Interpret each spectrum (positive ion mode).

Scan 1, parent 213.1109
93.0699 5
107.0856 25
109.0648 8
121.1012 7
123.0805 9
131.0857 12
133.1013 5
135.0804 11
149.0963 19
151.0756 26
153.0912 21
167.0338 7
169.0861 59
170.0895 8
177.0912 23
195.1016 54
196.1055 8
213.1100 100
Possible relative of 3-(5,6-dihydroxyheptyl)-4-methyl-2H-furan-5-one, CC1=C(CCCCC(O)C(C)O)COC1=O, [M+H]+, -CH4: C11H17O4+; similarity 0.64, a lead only. Ranked ion formulas (unconfirmed): C11H17O4+ (83% of fragment height). Assuming C11H17O4+: peaks explained: 195.1016 C11H15O3+, 177.0912 C11H13O2+, 169.0861 C9H13O3+, 153.0912 C9H13O2+, 151.0756 C9H11O2+, 149.0963 C10H13O+, 135.0804 C9H11O+, 133.1013 C10H13+, 131.0857 C10H11+, 123.0805 C8H11O+, 121.1012 C9H13+, 109.0648 C7H9O+, 107.0856 C8H11+, 93.0699 C7H9+. Mass differences fit H2O to 195.1016, 2 H2O to 177.0912, C2H4O2 to 153.0912. Retention time: 1.4 min.

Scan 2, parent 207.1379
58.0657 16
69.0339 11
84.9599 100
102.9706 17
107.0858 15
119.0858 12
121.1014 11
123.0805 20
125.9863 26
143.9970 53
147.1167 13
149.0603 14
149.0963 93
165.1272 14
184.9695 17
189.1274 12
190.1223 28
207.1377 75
The ion is C13H19O2+. Retention time: 1.5 min.

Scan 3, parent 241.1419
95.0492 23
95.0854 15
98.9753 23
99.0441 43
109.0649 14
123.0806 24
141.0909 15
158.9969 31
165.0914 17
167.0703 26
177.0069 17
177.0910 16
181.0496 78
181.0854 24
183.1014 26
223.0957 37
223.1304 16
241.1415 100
Mass differences fit C6H10O4 to 95.0854. Low-mass fragments fit 95.0854 C7H11+. Retention time: 1.5 min.

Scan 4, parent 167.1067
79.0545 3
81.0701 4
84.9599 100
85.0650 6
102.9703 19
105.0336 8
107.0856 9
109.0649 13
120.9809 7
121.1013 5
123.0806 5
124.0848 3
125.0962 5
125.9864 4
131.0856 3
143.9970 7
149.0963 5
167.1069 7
C10H15O2+; most likely C10H14O2 as [M+H]+. No structure assigned. Some main peaks are unassigned, so the spectrum may be mixed. Retention time: 1.4 min.

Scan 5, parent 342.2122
69.0339 8 C4H5O+
81.0338 6 C5H5O+
85.0285 6 C4H5O2+
87.0442 21 C4H7O2+
89.0598 15 C4H9O2+
97.0287 9 C5H5O2+
99.0442 13 C5H7O2+
103.0391 19 C4H7O3+
105.0336 61 C7H5O+
109.0285 8 C6H5O2+
127.0392 17 C6H7O3+
131.0699 9 C6H11O3+
133.0863 9 C6H13O3+
140.0467 5
155.0703 7 C8H11O3+
163.0755 100 C10H11O2+
181.0496 100 C9H9O4+
297.1542 18 C12H25O8+
C14H32NO8+; most likely C14H28O8 as [M+NH4]+. No structure assigned. A better scan would help confirm this. (p = 0.82). Retention time: 1.6 min.
Chance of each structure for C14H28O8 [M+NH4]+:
  CCOC(=O)COCCOCCOCCOCCOCCO 10%
  other 90%

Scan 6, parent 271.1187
73.0287 13 C3H5O2+
98.9754 9
110.9753 10
116.9860 7
123.0441 10 C7H7O2+
128.9859 10
139.0390 88 C7H7O3+
146.9965 11
170.9966 11
174.0257 15
183.0310 17
189.0073 10
192.0362 7
209.0118 7
227.0228 14
228.1135 8
263.0224 10
271.1183 100 C13H19O6+ precursor
Best ion formula, uncertain: C13H19O6+. A better scan would help confirm this. (p = 0.66). Retention time: 1.5 min.
Chance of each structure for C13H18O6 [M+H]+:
  COC(=O)C1=COC(C)C(C=O)C1CC1OCCO1 19%
  other 81%

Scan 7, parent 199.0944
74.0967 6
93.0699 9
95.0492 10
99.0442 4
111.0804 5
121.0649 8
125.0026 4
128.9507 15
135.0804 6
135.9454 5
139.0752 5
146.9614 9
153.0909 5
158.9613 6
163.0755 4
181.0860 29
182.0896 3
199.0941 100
Not annotated. Retention time: 1.5 min.

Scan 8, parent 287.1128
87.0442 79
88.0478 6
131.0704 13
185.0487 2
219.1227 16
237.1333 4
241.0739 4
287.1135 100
Ranked ion formulas (unconfirmed): C14H15N4O3+ (72% of fragment height); C13H19O7+ (51% of fragment height). If right, neutral C14H14N4O3, [M+H]+. Assuming C14H15N4O3+: fragments: 131.0704 C6H11O3+, 87.0442 C4H7O2+. Retention time: 1.4 min.

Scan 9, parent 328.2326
89.0598 97 C4H9O2+
90.0631 4
133.0860 68 C6H13O3+
134.0891 4
177.1122 23 C8H17O4+
178.1158 2
195.1231 5 C8H19O5+
239.1491 4
283.1748 100 C12H27O7+
284.1781 16
328.2328 7 C14H34NO7+ precursor
Tentatively CCOCCOCCOCCOCCOCCOCCO (C14H30O7, [M+NH4]+). Likely class: Organooxygen compounds. (p = 0.63). Retention time: 1.6 min.
Chance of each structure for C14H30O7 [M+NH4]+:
  CCOCCOCCOCCOCCOCCOCCO 63%
  other 37%

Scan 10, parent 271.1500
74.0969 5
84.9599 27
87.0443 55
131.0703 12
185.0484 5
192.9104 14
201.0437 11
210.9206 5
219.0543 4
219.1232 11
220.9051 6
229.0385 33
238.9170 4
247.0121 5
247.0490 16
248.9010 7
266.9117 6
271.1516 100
Low-mass fragments fit 87.0443 C4H7O2+, 74.0969 C4H12N+. Retention time: 1.4 min.

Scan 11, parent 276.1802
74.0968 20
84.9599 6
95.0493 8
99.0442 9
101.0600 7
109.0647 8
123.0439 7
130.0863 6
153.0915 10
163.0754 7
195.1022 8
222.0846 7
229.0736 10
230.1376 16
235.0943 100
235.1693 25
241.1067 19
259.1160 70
The ion is C13H26NO5+. A better scan would help confirm this. Some main peaks are unassigned, so the spectrum may be mixed. Retention time: 1.4 min.

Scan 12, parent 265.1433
95.0492 35 C6H7O+
105.0699 32 C8H9+
119.0857 44 C9H11+
121.0648 35 C8H9O+
135.0806 66 C9H11O+
147.0804 35 C10H11O+
159.0808 36 C11H11O+
159.1171 36 C12H15+
161.0962 42 C11H13O+
165.0911 40 C10H13O2+
175.0756 71 C11H11O2+
175.1115 37 C12H15O+
187.1120 45 C13H15O+
201.1274 42 C14H17O+
203.1068 54 C13H15O2+
223.0944 100
247.1331 58 C15H19O3+
265.1432 61 C15H21O4+ precursor
C15H21O4+; most likely C15H20O4 as [M+H]+. No structure assigned. (p = 0.84). Retention time: 1.5 min.

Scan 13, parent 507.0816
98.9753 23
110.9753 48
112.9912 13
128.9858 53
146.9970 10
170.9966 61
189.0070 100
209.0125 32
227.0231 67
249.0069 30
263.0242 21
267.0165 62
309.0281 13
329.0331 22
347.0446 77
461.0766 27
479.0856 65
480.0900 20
Likely metal adduct ion. (p = 0.75). Retention time: 1.5 min.

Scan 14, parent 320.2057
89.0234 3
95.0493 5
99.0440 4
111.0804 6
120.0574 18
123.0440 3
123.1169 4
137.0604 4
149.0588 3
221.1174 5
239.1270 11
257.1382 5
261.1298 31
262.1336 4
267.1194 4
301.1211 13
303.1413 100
Best ion formula, uncertain: C15H30NO6+. A better scan would help confirm this. Retention time: 1.6 min.

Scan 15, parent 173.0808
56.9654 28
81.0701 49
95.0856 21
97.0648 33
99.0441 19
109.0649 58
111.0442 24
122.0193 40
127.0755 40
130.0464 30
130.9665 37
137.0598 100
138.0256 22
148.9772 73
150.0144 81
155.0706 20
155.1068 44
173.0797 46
The ion is C8H13O4+. Retention time: 1.4 min.

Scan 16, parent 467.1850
56.0760 2
93.9418 2
111.1339 2
223.0942 18 C10H16NaO4+
267.0937 3
267.1202 28 C12H20NaO5+
268.1240 3
336.7747 2
467.1892 100 C21H32NaO10+ precursor
Best ion formula, uncertain: C21H32NaO10+. A better scan would help confirm this. (p = 0.64). Retention time: 1.6 min.

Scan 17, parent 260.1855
93.0697 28 C7H9+
95.0493 88 C6H7O+
97.0649 41 C6H9O+
99.0441 54 C5H7O2+
109.0650 38 C7H9O+
111.0804 33 C7H11O+
121.0647 28 C8H9O+
123.0803 64 C8H11O+
139.0754 100 C8H11O2+
158.9973 27
165.0912 46 C10H13O2+
167.0704 58
181.0500 48
197.0487 42
207.1013 58
207.1377 34 C13H19O2+
215.0596 60
225.1127 52
C13H26NO4+; most likely C13H22O4 as [M+NH4]+. No structure assigned. A better scan would help confirm this. (p = 0.83). Retention time: 1.6 min.

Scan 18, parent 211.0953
56.9653 3
95.0491 5 C6H7O+
99.0442 3
105.0336 56 C7H5O+
106.0367 4
109.0649 4 C7H9O+
123.0805 4 C8H11O+
141.0546 3
147.0807 3
149.0598 100 C9H9O2+
150.0631 12
151.0754 7 C9H11O2+
165.0914 4
168.0776 3
169.0499 6 C8H9O4+
193.0861 9 C11H13O3+
193.1352 4
211.0945 8 C11H15O4+ precursor
Tentatively 2-(2-Hydroxyethoxy)ethyl benzoate, O=C(OCCOCCO)c1ccccc1 or a related isomer (C11H14O4, [M+H]+). Likely class: Benzene and substituted derivatives. (p = 0.52). Retention time: 1.6 min.
Chance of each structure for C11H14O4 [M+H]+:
  2-(2-Hydroxyethoxy)ethyl benzoate, O=C(OCCOCCO)c1ccccc1 42%
  other 58%

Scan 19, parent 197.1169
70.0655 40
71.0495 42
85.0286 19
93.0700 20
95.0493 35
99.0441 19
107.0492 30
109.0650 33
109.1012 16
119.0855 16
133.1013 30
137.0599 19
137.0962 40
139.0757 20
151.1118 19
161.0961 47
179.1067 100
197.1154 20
Mass differences fit H2O to 179.1067, 2 H2O to 161.0961, C2H4O2 to 137.0962, CH2O2 + H2O to 133.1013. Low-mass fragments fit 133.1013 C10H13+, 119.0855 C9H11+, 109.1012 C8H13+, 93.0700 C7H9+, 85.0286 C4H5O2+. Retention time: 1.6 min.

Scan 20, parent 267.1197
73.0286 2 C3H5O2+
89.0596 2 C4H9O2+
99.0438 1 C5H7O2+
105.0330 1
123.0795 1
133.0856 1 C6H13O3+
136.0619 1
199.0277 1
209.0782 7 C9H14NaO4+
210.0818 1
225.1094 2 C10H18NaO4+
226.9990 1
244.9866 1
245.0106 14
249.1104 2 C12H18NaO4+
267.1197 100 C12H20NaO5+ precursor
Best ion formula, uncertain: C12H20NaO5+. A better scan would help confirm this. (p = 0.76). Retention time: 1.4 min.

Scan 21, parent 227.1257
69.0338 10 C4H5O+
99.0441 15 C5H7O2+
109.0649 13 C7H9O+
109.1013 14 C8H13+
123.0805 16 C8H11O+
125.0598 21 C7H9O2+
125.0962 48 C8H13O+
149.0963 12 C10H13O+
151.0393 12
151.0755 12
151.1115 13 C10H15O+
165.0913 10
167.0704 13
167.1068 11 C10H15O2+
183.0310 16
183.1014 12
209.1537 13
227.1257 100 C10H20NaO4+ precursor
Best ion formula, uncertain: C10H20NaO4+. This spectrum alone may not be enough to confirm it. (p = 0.68). Retention time: 1.6 min.

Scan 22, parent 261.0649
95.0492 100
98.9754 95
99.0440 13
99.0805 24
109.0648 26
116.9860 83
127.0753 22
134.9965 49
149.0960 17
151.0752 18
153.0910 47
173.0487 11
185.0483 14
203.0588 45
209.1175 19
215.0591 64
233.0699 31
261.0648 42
Probably not a sample metabolite as such: calcium adduct ion, CaC9H17O6+. (p = 0.55). Retention time: 1.5 min.

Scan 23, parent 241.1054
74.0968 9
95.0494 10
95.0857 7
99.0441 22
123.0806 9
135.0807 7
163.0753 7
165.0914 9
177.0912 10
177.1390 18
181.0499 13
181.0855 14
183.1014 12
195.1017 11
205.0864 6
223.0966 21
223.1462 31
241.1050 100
Mass differences fit C2H4O2 to 181.0855. Low-mass fragments fit 95.0857 C7H11+, 74.0968 C4H12N+. Retention time: 1.6 min.

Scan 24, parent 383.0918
70.9694 5 C3Cl+
83.0493 7 C5H7O+
89.0596 7
101.0597 6 C5H9O2+
140.0690 9
187.1336 9 C10H19O3+
207.0108 6
225.0912 7
262.1828 6
329.1034 6 C18H18ClN2O2+
383.0950 100 C18H21Cl2N2O3+ precursor
Best ion formula, uncertain: C18H21Cl2N2O3+. (p = 0.50). Retention time: 1.6 min.
Chance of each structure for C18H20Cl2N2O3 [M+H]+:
  Cc1cc(CCCCCOc2c(Cl)cc(C3=NCCO3)cc2Cl)on1 30%
  other 70%

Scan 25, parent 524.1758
123.0439 10 C7H7O2+
139.0392 5 C7H7O3+
151.0392 20 C8H7O3+
225.1101 2
283.1512 3
303.0859 100 C16H15O6+
304.0894 19
C24H30NO12+; most likely C24H26O12 as [M+NH4]+. No structure assigned. (p = 0.89). Retention time: 1.5 min.

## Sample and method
Source: Homo sapiens
Mass spectrometer: Q Exactive
Method: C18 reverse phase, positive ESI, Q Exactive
Time: day 1
Extract: ethanol-water (9:1)
Material: oral cavity swab
